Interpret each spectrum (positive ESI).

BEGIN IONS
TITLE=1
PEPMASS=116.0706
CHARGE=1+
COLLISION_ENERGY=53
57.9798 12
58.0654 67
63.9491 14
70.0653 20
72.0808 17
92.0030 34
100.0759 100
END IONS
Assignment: Composition C5H10NO2+; not identified further. It comes off at 9.0 min.

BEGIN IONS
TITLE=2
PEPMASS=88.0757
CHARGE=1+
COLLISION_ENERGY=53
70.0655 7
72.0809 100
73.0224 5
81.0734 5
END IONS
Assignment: Composition C4H10NO+; not identified further. It comes off at 9.0 min.

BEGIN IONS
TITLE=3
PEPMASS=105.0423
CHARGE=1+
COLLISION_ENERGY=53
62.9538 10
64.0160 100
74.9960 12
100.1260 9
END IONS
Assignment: Best ion formula, uncertain: C4H6N2Na+. (p = 0.64). It comes off at 9.1 min.
Peaks: 64.0160 = C2H3NNa+; 74.9960 = C2N2Na+

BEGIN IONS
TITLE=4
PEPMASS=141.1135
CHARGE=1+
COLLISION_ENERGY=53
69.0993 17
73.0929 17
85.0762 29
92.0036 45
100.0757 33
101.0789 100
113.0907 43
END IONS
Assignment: Best ion formula, uncertain: C6H13N4+. Much of the strong signal is not assigned to this ion. It comes off at 9.5 min.

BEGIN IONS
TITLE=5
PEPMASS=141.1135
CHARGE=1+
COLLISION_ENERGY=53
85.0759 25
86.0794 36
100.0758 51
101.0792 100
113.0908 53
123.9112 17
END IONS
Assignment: Composition C6H13N4+; not identified further. A better scan would help confirm this. Much of the strong signal is not assigned to this ion. It comes off at 9.7 min.

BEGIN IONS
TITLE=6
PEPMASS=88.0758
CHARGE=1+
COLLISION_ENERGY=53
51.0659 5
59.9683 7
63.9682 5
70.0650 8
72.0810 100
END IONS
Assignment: Composition C4H10NO+; not identified further. It comes off at 9.8 min.

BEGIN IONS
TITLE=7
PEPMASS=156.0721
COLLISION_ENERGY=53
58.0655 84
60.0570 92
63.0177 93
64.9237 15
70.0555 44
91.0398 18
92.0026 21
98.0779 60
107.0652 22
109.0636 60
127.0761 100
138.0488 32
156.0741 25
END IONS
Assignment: Unassigned. The spectrum may be mixed. It comes off at 10.0 min.

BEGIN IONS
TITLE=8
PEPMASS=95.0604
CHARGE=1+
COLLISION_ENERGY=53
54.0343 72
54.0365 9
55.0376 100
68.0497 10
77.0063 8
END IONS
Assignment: Composition C5H7N2+; not identified further. Much of the strong signal is not assigned to this ion. It comes off at 10.1 min.

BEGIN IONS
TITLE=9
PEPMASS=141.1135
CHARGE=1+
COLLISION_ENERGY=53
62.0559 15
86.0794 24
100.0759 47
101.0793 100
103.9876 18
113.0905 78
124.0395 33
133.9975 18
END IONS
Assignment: Composition C6H13N4+; not identified further. A better scan would help confirm this. Much of the strong signal is not assigned to this ion. It comes off at 10.1 min.

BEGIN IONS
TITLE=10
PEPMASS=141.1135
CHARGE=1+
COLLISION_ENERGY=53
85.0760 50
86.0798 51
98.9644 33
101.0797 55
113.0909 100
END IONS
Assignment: Best ion formula, uncertain: C6H13N4+. Much of the strong signal is not assigned to this ion. It comes off at 10.4 min.

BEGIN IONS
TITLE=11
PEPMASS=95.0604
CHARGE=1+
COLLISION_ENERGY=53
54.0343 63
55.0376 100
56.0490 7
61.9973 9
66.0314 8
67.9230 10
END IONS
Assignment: Composition C5H7N2+; not identified further. Much of the strong signal is not assigned to this ion. It comes off at 10.4 min.

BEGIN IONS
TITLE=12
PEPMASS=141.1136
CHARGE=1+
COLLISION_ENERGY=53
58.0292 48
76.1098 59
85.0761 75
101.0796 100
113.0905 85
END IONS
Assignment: Composition C6H13N4+; not identified further. A better scan would help confirm this. Much of the strong signal is not assigned to this ion. It comes off at 10.5 min.

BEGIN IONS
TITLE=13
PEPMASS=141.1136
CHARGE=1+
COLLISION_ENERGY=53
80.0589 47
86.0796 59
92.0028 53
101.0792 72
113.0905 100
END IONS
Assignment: Composition C6H13N4+; not identified further. A better scan would help confirm this. Much of the strong signal is not assigned to this ion. It comes off at 10.9 min.

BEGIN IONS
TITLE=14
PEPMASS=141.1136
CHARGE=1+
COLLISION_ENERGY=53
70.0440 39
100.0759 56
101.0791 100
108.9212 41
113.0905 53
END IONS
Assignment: Composition C6H13N4+; not identified further. A better scan would help confirm this. Much of the strong signal is not assigned to this ion. It comes off at 10.9 min.

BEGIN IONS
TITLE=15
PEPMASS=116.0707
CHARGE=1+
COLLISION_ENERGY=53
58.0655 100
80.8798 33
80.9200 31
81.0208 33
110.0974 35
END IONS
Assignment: Best ion formula, uncertain: C5H10NO2+. It comes off at 10.9 min.

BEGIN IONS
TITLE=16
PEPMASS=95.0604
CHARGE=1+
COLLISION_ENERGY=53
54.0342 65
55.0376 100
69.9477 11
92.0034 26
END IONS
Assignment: Composition C5H7N2+; not identified further. Much of the strong signal is not assigned to this ion. It comes off at 11.6 min.

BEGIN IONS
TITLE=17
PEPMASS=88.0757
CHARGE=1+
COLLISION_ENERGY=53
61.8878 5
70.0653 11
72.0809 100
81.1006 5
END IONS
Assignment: Composition C4H10NO+; not identified further. It comes off at 12.2 min.

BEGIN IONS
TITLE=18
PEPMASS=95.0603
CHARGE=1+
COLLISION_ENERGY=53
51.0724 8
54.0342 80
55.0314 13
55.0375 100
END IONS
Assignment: Composition C5H7N2+; not identified further. Much of the strong signal is not assigned to this ion. It comes off at 12.3 min.

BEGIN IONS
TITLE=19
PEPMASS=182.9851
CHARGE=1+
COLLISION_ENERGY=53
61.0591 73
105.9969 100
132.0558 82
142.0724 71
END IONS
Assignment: Likely inorganic or metal-containing ion. A better scan would help confirm this. (p = 0.78). It comes off at 12.6 min.

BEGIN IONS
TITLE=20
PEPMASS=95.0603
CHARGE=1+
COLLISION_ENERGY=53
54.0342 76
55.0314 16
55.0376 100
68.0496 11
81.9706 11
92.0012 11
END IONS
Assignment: Composition C5H7N2+; not identified further. Much of the strong signal is not assigned to this ion. It comes off at 12.7 min.

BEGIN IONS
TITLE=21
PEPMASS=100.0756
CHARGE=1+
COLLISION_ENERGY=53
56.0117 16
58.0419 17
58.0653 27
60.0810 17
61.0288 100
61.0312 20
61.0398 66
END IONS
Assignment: Best ion formula, uncertain: C5H10NO+. Much of the strong signal is not assigned to this ion. It comes off at 12.7 min.

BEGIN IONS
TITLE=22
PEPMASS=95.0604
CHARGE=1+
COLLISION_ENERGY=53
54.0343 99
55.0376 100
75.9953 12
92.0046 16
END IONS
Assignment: Composition C5H7N2+; not identified further. May be an in-source fragment. Much of the strong signal is not assigned to this ion. It comes off at 13.1 min.

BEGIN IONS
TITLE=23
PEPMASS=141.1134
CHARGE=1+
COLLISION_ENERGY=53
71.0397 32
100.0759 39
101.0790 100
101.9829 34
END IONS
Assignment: Composition C6H13N4+; not identified further. A better scan would help confirm this. Much of the strong signal is not assigned to this ion. It comes off at 13.1 min.

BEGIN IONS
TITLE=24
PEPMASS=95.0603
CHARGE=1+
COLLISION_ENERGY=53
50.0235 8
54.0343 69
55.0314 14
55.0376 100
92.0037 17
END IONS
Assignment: Composition C5H7N2+; not identified further. Much of the strong signal is not assigned to this ion. It comes off at 13.4 min.

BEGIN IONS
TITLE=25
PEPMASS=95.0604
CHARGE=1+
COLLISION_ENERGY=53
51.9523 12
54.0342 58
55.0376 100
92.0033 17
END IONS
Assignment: Composition C5H7N2+; not identified further. Much of the strong signal is not assigned to this ion. It comes off at 13.8 min.

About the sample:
Acquired on: Thermo Q Exactive Orbitrap
Sample metadata: run type: blank
Title: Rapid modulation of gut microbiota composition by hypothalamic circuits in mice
